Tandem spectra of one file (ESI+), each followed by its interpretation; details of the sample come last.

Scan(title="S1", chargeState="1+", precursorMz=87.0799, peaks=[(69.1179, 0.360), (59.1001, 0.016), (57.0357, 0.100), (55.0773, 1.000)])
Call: Tentative composition C5H11O+. A better scan would help confirm this. Some main peaks are unassigned, so the spectrum may be mixed. Eluted at 13.6 min.

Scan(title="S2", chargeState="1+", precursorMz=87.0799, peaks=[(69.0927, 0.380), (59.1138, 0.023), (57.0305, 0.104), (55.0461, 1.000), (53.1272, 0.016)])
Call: Ion formula C5H11O+; adduct and structure open. A better scan would help confirm this. Some main peaks are unassigned, so the spectrum may be mixed. Eluted at 13.7 min.

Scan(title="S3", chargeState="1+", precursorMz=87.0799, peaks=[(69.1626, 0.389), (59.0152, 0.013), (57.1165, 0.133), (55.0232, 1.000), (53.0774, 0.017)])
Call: Ion formula C5H11O+; adduct and structure open. A better scan would help confirm this. Some main peaks are unassigned, so the spectrum may be mixed. Eluted at 13.7 min.

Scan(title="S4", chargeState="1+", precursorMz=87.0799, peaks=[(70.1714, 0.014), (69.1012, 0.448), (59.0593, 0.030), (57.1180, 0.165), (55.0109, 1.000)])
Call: Ion formula C5H11O+; adduct and structure open. A better scan would help confirm this. Some main peaks are unassigned, so the spectrum may be mixed. Eluted at 13.7 min.

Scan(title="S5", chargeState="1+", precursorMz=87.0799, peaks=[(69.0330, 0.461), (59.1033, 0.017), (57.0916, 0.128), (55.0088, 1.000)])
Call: Ion formula C5H11O+; adduct and structure open. A better scan would help confirm this. Some main peaks are unassigned, so the spectrum may be mixed. Eluted at 13.8 min.

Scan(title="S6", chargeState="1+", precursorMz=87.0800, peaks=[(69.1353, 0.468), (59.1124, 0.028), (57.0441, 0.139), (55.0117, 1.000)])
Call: Ion formula C5H11O+; adduct and structure open. A better scan would help confirm this. Some main peaks are unassigned, so the spectrum may be mixed. Eluted at 13.8 min.

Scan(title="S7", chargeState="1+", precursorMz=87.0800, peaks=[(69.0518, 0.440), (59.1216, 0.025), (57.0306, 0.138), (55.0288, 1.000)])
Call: Tentative composition C5H11O+. A better scan would help confirm this. Some main peaks are unassigned, so the spectrum may be mixed. Eluted at 13.8 min.

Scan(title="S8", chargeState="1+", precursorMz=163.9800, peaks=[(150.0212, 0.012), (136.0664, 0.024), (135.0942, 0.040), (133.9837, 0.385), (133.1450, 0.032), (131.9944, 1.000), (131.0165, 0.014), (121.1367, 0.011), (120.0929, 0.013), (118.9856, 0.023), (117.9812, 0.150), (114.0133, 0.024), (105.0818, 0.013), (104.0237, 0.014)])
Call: Likely chromium adduct ion: CrC5H6NO2+. A better scan would help confirm this. (p = 0.69). Eluted at 15.1 min.

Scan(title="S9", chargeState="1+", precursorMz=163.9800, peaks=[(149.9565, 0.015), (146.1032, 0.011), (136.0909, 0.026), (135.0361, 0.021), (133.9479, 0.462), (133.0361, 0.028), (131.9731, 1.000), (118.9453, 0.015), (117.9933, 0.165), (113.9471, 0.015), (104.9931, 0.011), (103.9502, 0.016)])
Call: Reads as inorganic or metal-containing ion. A better scan would help confirm this. (p = 0.78). Eluted at 15.8 min.

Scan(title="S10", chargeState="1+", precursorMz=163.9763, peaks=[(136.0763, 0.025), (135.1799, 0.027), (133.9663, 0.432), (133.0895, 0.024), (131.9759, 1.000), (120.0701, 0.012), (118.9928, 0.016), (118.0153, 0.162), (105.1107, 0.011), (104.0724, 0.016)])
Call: Reads as inorganic or metal-containing ion. A better scan would help confirm this. (p = 0.75). Eluted at 16.1 min.

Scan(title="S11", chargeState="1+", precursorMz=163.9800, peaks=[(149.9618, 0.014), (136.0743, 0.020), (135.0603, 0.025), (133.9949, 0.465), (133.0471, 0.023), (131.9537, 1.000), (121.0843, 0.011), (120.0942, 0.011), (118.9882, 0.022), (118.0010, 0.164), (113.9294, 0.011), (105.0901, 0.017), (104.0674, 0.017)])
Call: Likely iron adduct ion: FeC6H6NO+. A better scan would help confirm this. (p = 0.89). Eluted at 16.1 min.

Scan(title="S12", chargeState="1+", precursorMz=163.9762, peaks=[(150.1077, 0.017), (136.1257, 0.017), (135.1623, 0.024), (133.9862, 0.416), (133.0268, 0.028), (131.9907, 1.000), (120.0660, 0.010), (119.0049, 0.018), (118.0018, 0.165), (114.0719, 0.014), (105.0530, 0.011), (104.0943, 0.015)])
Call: Reads as inorganic or metal-containing ion. A better scan would help confirm this. (p = 0.77). Eluted at 16.6 min.

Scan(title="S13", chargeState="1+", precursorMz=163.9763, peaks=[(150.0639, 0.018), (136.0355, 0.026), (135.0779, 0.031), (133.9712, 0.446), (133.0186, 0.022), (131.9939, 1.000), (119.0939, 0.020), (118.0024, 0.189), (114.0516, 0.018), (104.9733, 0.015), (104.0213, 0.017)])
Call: Reads as inorganic or metal-containing ion. A better scan would help confirm this. (p = 0.78). Eluted at 17.2 min.

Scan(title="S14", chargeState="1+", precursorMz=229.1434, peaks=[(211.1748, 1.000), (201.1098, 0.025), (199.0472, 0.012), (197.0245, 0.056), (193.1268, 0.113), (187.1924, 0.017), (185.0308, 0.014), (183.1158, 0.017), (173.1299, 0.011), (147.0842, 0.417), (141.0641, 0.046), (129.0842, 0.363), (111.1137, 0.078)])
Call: Tentative composition C12H21O4+. A better scan would help confirm this. Some main peaks are unassigned, so the spectrum may be mixed. Eluted at 18.0 min.

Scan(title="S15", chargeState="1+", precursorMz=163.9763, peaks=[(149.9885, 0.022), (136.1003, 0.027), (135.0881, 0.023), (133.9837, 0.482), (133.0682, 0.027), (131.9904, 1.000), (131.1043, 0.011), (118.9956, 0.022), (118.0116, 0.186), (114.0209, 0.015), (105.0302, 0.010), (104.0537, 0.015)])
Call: Reads as inorganic or metal-containing ion. A better scan would help confirm this. (p = 0.77). Eluted at 18.4 min.

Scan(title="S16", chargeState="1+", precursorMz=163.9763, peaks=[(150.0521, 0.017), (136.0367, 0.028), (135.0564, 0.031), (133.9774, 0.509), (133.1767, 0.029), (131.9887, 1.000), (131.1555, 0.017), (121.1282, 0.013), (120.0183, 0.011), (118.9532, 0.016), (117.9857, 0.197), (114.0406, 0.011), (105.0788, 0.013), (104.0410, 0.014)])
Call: Reads as inorganic or metal-containing ion. A better scan would help confirm this. (p = 0.77). Eluted at 18.8 min.

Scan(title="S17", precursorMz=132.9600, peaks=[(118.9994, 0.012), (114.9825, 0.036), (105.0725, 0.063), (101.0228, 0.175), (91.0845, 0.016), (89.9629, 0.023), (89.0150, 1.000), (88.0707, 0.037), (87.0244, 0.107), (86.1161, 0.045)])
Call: Reads as inorganic or metal-containing ion. A better scan would help confirm this. (p = 0.78). Eluted at 18.8 min.

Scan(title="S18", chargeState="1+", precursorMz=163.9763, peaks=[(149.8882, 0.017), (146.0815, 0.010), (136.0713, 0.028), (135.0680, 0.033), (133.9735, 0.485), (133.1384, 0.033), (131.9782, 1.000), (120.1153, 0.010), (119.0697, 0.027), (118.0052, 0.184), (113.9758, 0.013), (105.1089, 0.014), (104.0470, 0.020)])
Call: Reads as inorganic or metal-containing ion. A better scan would help confirm this. (p = 0.73). Eluted at 19.2 min.

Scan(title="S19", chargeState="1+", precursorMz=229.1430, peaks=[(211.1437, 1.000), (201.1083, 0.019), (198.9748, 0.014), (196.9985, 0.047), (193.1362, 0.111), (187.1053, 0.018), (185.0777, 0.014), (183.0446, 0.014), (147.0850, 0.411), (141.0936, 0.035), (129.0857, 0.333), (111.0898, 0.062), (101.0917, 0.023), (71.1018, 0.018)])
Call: Tentative composition C12H21O4+. A better scan would help confirm this. Some main peaks are unassigned, so the spectrum may be mixed. Eluted at 19.2 min.

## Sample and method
Species: Homo sapiens
Instrument: LTQ Orbitrap Velos (Thermo Scientific)
Preparation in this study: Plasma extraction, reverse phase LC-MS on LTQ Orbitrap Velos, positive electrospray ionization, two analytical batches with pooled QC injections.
Material: maternal plasma
Title: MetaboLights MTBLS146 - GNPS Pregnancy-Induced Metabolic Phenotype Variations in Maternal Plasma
